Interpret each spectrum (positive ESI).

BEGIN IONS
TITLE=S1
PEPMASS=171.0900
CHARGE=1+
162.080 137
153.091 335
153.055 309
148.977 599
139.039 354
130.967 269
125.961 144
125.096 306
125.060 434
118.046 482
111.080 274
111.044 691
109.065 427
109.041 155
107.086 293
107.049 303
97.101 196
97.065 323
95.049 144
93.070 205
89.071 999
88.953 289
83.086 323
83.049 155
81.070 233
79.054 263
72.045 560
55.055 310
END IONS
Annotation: Fragments with one fitting formula: 125.060 C7H9O2+, 111.044 C6H7O2+, 72.045 C3H6NO+. Observed at 55 s.

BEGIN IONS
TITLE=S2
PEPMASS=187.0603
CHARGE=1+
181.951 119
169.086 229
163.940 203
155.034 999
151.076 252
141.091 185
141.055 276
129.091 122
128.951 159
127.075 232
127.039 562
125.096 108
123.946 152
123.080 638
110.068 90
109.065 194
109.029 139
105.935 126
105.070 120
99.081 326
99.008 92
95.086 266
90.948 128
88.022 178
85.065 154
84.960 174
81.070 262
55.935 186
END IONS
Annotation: Mass differences fit CH4O to 155.034, CH2O2 to 141.055, C2H4O2 to 127.039. Peaks explained: 155.034 C7H7O4+, 141.055 C7H9O3+, 127.039 C6H7O3+, 109.065 C7H9O+, 99.081 C6H11O+, 81.070 C6H9+. Likely formula C8H10O5 ([M+H]+, ion C8H11O5+). Observed at 83 s.

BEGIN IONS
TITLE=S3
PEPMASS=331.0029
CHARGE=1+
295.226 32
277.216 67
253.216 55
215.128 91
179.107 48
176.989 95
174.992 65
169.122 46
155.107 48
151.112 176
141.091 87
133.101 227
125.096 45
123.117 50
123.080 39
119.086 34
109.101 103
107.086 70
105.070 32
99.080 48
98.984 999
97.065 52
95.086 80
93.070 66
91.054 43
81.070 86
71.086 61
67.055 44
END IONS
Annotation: Fragments with one fitting formula: 109.101 C8H13+, 95.086 C7H11+, 81.070 C6H9+. Observed at 280 s.

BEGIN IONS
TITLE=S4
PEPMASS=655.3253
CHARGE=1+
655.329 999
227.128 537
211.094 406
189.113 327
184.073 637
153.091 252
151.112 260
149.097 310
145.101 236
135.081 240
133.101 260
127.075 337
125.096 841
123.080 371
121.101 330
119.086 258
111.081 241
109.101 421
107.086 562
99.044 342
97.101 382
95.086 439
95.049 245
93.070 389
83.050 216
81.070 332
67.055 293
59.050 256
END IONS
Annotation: Fragments with one fitting formula: 109.101 C8H13+, 107.086 C8H11+, 95.086 C7H11+. Candidate ion formulas, none certain: C40H47O8+ 0.26; C38H48NaO8+ 0.11. Observed at 280 s.

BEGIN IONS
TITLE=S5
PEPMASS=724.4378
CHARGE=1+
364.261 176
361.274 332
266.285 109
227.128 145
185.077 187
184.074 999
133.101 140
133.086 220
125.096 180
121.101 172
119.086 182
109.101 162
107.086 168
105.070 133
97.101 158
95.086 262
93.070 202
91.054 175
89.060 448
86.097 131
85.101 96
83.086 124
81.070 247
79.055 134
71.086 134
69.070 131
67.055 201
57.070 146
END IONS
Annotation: Fragments with one fitting formula: 95.086 C7H11+, 89.060 C4H9O2+, 81.070 C6H9+. Commonly read as 89.060 (polyethylene glycol unit), though other structures fit. Candidate ion formulas, none certain: C37H62N3O11+ 0.16. Observed at 316 s.

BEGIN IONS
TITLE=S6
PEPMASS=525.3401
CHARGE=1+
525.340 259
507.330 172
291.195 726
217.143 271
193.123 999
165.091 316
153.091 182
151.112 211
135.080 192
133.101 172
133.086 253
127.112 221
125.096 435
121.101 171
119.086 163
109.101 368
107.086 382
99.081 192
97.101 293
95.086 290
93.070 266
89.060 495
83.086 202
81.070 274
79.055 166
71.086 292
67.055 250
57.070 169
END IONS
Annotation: Mass differences fit H2O to 507.330. Fragments with one fitting formula: 109.101 C8H13+, 107.086 C8H11+, 89.060 C4H9O2+. Commonly read as 89.060 (polyethylene glycol unit), though other structures fit. Candidate ion formulas, none certain: C29H49O8+ 0.63. Observed at 317 s.

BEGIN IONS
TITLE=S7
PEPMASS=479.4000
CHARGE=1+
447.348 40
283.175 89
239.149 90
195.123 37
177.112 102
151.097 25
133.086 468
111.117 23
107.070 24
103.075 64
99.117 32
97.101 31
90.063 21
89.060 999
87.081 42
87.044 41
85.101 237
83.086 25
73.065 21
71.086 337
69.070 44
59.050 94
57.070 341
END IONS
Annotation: Fragments with one fitting formula: 89.060 C4H9O2+, 71.086 C5H11+, 57.070 C4H9+. Commonly read as 89.060 (polyethylene glycol unit), though other structures fit. Observed at 341 s.

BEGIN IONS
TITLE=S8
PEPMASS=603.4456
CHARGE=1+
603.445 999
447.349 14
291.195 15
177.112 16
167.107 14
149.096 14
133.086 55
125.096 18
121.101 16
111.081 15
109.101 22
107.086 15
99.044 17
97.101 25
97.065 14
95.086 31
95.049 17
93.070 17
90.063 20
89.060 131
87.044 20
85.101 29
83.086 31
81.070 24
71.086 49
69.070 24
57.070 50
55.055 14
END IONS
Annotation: [M+Na]+ of C31H64O9; a weak lead is CCCCCCCCCCCCCCCOCCOCCOCCOCCOCCOCCOCCOCCO or something close to it. Likely class: Organooxygen compounds. This ion alone may not settle the call. Observed at 348 s.

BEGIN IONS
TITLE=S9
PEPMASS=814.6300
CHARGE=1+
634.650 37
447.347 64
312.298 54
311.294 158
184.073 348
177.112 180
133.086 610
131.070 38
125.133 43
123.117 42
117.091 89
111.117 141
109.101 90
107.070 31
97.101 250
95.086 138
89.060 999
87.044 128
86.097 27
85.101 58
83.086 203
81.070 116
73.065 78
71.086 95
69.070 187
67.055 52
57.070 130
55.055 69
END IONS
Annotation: Fragments with one fitting formula: 97.101 C7H13+, 89.060 C4H9O2+, 83.086 C6H11+. Commonly read as 89.060 (polyethylene glycol unit), though other structures fit. Observed at 356 s.

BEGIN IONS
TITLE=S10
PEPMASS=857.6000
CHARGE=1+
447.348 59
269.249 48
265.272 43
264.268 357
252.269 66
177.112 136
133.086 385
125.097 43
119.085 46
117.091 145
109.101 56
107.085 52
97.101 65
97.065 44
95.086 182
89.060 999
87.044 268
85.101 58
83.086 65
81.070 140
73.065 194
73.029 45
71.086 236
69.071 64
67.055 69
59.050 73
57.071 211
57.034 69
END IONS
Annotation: Fragments with one fitting formula: 89.060 C4H9O2+, 87.044 C4H7O2+, 71.086 C5H11+. Commonly read as 89.060 (polyethylene glycol unit), though other structures fit. Observed at 427 s.

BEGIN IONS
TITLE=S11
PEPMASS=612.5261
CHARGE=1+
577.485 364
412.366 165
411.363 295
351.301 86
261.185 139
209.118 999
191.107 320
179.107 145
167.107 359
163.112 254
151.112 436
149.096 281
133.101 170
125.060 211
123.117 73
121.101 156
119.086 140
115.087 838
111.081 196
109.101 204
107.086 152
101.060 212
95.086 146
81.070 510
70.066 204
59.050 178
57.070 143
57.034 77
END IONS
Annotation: Fragments with one fitting formula: 151.112 C10H15O+, 115.087 C5H11N2O+, 81.070 C6H9+. Observed at 452 s.

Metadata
Sample origin: Homo sapiens
MS platform: Q Exactive
Study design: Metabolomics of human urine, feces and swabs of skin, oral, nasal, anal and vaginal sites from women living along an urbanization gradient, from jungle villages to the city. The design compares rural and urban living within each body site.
Method: C18 positive ESI, Q Exactive
Extract: ethanol-water (9:1)
Clinical group: healthy
Material: nasal cavity
Data set: Amerindians UrbanizationGradient
Repository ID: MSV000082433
